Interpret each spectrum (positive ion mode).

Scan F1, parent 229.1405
55.0550|123 = C4H7+
67.0549|176 = C5H7+
81.0703|200 = C6H9+
83.0860|130 = C6H11+
95.0859|353 = C7H11+
109.1013|193 = C8H13+
124.0871|94
148.0868|144
175.1479|159
229.1406|999 = precursor
ID: C10H22NaO4+; most likely C10H22O4 as [M+Na]+. No structure assigned. Another ion of the same compound would help confirm this. RT 210 s.

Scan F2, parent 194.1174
58.0658|278 = C3H8N+
89.0600|137
107.0493|154 = C7H7O+ (C4H9NO lost)
110.0715|146
111.0918|124
135.0441|875 = C8H7O2+ (C3H9N lost)
136.0869|143
151.0975|149
192.1243|126
194.1176|999 = precursor
ID: C11H16NO2+; most likely C11H15NO2 as [M+H]+. No structure assigned. RT 213 s.

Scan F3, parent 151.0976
68.0501|290 = C4H6N+ (C3H5N3 lost)
88.0046|868
109.0763|321 = C6H9N2+ (CH2N2 lost)
110.0715|693 = C5H8N3+ (C2H3N lost)
111.0204|999
111.0794|697
112.0181|250
115.9642|252
149.0818|321
151.0976|651 = precursor
ID: Composition C7H11N4+; not identified further. RT 214 s.

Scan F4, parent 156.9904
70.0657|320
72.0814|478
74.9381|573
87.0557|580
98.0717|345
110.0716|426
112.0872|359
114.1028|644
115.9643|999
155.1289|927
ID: No confident match or formula. RT 219 s.

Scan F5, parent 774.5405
67.0548|98 = C5H7+
79.0548|81 = C6H7+
81.0704|73 = C6H9+
86.0969|292 = C5H12N+
91.0546|93 = C7H7+
93.0702|58 = C7H9+
124.9999|197 = C2H6O4P+
184.0733|999 = C5H15NO4P+
185.0769|58
385.2732|240
ID: Tentative composition C45H77NO7P+. A better scan would help confirm this. RT 219 s.

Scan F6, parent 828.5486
60.0815|60 = C3H10N+
67.0548|37
71.0735|40
81.0704|41 = C6H9+
86.0969|337 = C5H12N+
95.0859|31
124.9999|206
146.9817|39
184.0733|999
185.0770|46
ID: Tentative composition C46H80NNaO8P+. Class: Glycerophospholipids. RT 220 s.

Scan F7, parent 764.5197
57.0706|87 = C4H9+
67.0548|110 = C5H7+
81.0704|93 = C6H9+
86.0969|308 = C5H12N+
91.0546|137 = C7H7+
124.9999|234 = C2H6O4P+
184.0733|999 = C5H15NO4P+
185.0768|168
623.5023|264
624.5060|106
ID: Tentative composition C43H75NO8P+. RT 222 s.

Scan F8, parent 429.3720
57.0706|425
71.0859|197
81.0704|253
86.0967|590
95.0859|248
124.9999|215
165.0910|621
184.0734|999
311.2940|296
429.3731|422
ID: Fragments with one fitting formula: 95.0859 C7H11+, 86.0967 C5H12N+, 81.0704 C6H9+, 71.0859 C5H11+, 57.0706 C4H9+. RT 223 s.

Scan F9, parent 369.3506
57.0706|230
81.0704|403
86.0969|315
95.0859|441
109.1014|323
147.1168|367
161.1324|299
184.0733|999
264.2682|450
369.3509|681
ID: Fragments with one fitting formula: 161.1324 C12H17+, 147.1168 C11H15+, 109.1014 C8H13+, 95.0859 C7H11+, 86.0969 C5H12N+, 81.0704 C6H9+, 57.0706 C4H9+. RT 224 s.

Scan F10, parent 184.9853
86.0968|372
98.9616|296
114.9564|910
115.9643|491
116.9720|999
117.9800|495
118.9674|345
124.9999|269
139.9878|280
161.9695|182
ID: Reads as inorganic or metal-containing ion. RT 224 s.

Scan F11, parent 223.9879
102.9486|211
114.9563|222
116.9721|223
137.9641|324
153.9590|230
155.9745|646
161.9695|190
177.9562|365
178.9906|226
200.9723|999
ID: Reads as inorganic or metal-containing ion. RT 224 s.

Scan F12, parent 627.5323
57.0706|818 = C4H9+
67.0548|891 = C5H7+
71.0861|538 = C5H11+
79.0548|577 = C6H7+
81.0704|712 = C6H9+
91.0545|932 = C7H7+
95.0859|756 = C7H11+
105.0702|487 = C8H9+
341.3045|999 = C21H41O3+
627.5336|636 = precursor
ID: Tentative composition C41H71O4+. RT 227 s.

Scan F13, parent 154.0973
70.0657|376 = C4H8N+ (C3H4N2O lost)
88.0046|235
89.0024|297
95.0607|318 = C5H7N2+ (C2H5NO lost)
110.0715|485 = C5H8N3+ (C2H4O lost)
111.0918|397 = C6H11N2+ (HNCO lost)
112.0181|326
112.0872|999 = C5H10N3+ (C2H2O lost)
114.1027|215
136.0869|295 = C7H10N3+ (H2O lost)
ID: Tentatively N-Acetylhistamine, CC(=O)NCCc1c[nH]cn1 (C7H11N3O, [M+H]+). RT 227 s.
Chance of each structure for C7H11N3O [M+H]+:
- N-Acetylhistamine, CC(=O)NCCc1c[nH]cn1 58%
- none of these 42%

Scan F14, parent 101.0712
56.0502|128 = C3H6N+ (CH3NO lost)
57.0454|53 = C2H5N2+ (C2H4O lost)
58.0294|61 = C2H4NO+ (C2H5N lost)
58.0658|65 = C3H8N+ (HNCO lost)
59.0611|999 = C2H7N2+ (C2H2O lost)
60.0451|88 = C2H6NO+ (C2H3N lost)
82.0656|56
87.0683|66
99.0556|137
101.0713|95 = precursor
ID: C4H9N2O+; most likely C4H8N2O as [M+H]+. No structure assigned. RT 228 s.

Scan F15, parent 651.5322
57.0706|716 = C4H9+
67.0548|781 = C5H7+
71.0861|466 = C5H11+
79.0547|639 = C6H7+
81.0703|654 = C6H9+
91.0546|999 = C7H7+
93.0702|443 = C7H9+
95.0858|618 = C7H11+
105.0701|420 = C8H9+
651.5333|899 = precursor
ID: Tentative composition C43H71O4+. RT 231 s.

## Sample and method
Mass spectrometer: Q Exactive
Method: C8 column, positive mode, Q Exactive
Run type: blank
Study: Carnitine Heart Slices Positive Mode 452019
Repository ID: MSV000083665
